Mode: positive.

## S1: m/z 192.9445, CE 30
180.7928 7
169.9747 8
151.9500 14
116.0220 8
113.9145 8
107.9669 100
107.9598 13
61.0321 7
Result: Likely inorganic or metal-containing ion. Estimated probability 0.80. It comes off at 25.4 min.

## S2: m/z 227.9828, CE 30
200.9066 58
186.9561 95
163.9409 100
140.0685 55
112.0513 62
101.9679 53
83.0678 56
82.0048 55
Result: Likely inorganic or metal-containing ion. A better scan would help confirm this. Estimated probability 0.78. It comes off at 25.4 min.

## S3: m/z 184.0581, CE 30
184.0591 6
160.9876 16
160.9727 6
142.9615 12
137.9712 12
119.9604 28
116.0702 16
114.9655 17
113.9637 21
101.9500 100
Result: Likely inorganic or metal-containing ion. Estimated probability 0.80. The spectrum may be mixed. It comes off at 25.4 min.

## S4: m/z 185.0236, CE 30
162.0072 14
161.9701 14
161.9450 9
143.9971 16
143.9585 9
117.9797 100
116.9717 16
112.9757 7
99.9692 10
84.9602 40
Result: Likely inorganic or metal-containing ion. Estimated probability 0.80. The spectrum may be mixed. It comes off at 25.4 min.

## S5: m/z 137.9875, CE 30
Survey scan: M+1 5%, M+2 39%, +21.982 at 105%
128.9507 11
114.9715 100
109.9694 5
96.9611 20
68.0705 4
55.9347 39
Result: Likely inorganic or metal-containing ion. Estimated probability 0.80. It comes off at 25.4 min.

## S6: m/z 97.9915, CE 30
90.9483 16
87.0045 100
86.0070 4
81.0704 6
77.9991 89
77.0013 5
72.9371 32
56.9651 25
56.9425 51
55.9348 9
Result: Reads as magnesium adduct ion (MgC2H4NS+). Estimated probability 0.91. The spectrum may be mixed. It comes off at 25.4 min.

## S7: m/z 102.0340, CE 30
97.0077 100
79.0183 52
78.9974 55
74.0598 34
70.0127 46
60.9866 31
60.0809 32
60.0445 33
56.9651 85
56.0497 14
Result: No confident match or formula. The spectrum may be mixed. It comes off at 25.4 min.

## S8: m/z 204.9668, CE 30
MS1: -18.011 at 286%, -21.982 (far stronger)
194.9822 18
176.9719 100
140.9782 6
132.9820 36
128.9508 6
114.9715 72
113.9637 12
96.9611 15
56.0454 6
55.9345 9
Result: Likely inorganic or metal-containing ion. Estimated probability 0.80. It comes off at 25.4 min.

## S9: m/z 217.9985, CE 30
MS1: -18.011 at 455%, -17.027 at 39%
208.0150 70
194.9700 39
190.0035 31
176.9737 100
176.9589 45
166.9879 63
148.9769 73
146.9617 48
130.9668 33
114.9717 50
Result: Likely inorganic or metal-containing ion. Estimated probability 0.80. It comes off at 25.4 min.

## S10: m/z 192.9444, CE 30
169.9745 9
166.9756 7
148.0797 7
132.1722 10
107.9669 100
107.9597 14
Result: Likely inorganic or metal-containing ion. Estimated probability 0.80. It comes off at 25.4 min.

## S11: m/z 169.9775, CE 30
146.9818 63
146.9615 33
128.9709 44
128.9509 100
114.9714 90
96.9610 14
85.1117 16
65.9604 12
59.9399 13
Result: Likely inorganic or metal-containing ion. Estimated probability 0.80. It comes off at 25.5 min.

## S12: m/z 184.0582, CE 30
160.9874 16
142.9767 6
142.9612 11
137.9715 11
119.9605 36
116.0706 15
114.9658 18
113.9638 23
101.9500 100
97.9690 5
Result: Likely inorganic or metal-containing ion. Estimated probability 0.80. The spectrum may be mixed. It comes off at 25.5 min.

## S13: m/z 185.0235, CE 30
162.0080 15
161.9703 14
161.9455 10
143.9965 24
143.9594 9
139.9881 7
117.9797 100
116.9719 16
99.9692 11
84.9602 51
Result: Likely inorganic or metal-containing ion. Estimated probability 0.80. The spectrum may be mixed. It comes off at 25.5 min.

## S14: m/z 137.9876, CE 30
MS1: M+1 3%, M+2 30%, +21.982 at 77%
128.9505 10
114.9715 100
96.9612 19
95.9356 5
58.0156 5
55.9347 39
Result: Likely inorganic or metal-containing ion. Estimated probability 0.80. It comes off at 25.5 min.

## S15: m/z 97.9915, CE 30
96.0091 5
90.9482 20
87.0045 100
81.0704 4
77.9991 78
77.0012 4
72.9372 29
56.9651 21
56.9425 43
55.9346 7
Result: Reads as magnesium adduct ion (MgC2H4NS+). Estimated probability 0.91. The spectrum may be mixed. It comes off at 25.5 min.

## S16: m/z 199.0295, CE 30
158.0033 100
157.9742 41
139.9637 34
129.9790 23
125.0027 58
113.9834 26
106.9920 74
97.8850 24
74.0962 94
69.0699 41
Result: No annotation. The spectrum may be mixed. It comes off at 25.5 min.

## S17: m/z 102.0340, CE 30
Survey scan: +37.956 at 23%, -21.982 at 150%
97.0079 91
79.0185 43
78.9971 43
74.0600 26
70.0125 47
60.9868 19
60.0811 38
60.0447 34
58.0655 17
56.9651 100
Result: No annotation. It comes off at 25.5 min.

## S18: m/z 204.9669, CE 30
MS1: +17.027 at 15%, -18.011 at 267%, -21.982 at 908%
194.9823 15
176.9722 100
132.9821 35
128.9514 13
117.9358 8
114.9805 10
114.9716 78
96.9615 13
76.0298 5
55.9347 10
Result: Likely inorganic or metal-containing ion. Estimated probability 0.80. It comes off at 25.5 min.

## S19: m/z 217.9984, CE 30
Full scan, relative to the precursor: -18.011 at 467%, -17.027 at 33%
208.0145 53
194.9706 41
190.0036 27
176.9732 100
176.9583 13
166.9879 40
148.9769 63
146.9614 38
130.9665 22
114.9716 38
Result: Likely inorganic or metal-containing ion. Estimated probability 0.80. It comes off at 25.5 min.

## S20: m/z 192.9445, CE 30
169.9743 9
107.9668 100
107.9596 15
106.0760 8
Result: Likely inorganic or metal-containing ion. Estimated probability 0.80. It comes off at 25.5 min.

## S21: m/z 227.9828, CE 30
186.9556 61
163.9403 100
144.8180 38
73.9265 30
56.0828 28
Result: Likely inorganic or metal-containing ion. Estimated probability 0.65. It comes off at 25.5 min.

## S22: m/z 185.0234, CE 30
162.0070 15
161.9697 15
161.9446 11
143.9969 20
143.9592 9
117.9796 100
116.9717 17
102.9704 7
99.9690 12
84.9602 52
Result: Likely inorganic or metal-containing ion. Estimated probability 0.80. The spectrum may be mixed. It comes off at 25.5 min.

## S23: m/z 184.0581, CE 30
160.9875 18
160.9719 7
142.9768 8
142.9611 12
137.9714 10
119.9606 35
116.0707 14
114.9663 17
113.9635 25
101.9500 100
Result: Likely inorganic or metal-containing ion. Estimated probability 0.80. The spectrum may be mixed. It comes off at 25.5 min.

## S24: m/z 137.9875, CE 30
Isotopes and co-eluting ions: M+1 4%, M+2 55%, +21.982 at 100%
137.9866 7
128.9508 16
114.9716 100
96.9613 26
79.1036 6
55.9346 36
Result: Likely inorganic or metal-containing ion. Estimated probability 0.80. It comes off at 25.5 min.

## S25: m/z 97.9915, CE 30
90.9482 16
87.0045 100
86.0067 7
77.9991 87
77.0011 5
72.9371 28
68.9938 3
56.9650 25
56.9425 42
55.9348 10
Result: Reads as magnesium adduct ion (MgC2H4NS+). Estimated probability 0.91. The spectrum may be mixed. It comes off at 25.5 min.

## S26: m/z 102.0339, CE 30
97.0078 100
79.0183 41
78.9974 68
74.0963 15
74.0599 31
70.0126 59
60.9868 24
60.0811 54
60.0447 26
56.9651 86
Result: Unknown. The spectrum may be mixed. It comes off at 25.6 min.

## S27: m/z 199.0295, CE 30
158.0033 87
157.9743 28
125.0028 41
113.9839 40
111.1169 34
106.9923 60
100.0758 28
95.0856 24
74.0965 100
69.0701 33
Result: Unknown. The spectrum may be mixed. It comes off at 25.6 min.

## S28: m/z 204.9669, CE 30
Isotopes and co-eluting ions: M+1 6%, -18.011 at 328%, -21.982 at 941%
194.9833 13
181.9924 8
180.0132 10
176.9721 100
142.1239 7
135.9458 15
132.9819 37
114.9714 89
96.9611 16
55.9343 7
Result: Likely inorganic or metal-containing ion. Estimated probability 0.80. It comes off at 25.6 min.

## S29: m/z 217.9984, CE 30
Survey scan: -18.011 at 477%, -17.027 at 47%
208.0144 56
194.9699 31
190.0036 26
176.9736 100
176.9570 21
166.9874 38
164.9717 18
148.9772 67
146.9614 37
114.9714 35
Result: Likely inorganic or metal-containing ion. Estimated probability 0.80. It comes off at 25.6 min.

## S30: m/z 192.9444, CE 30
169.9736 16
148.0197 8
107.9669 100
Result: Likely inorganic or metal-containing ion. A better scan would help confirm this. Estimated probability 0.78. It comes off at 25.6 min.

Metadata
Acquired on: Thermo Q Exactive Orbitrap
Run type: pooled QC
Run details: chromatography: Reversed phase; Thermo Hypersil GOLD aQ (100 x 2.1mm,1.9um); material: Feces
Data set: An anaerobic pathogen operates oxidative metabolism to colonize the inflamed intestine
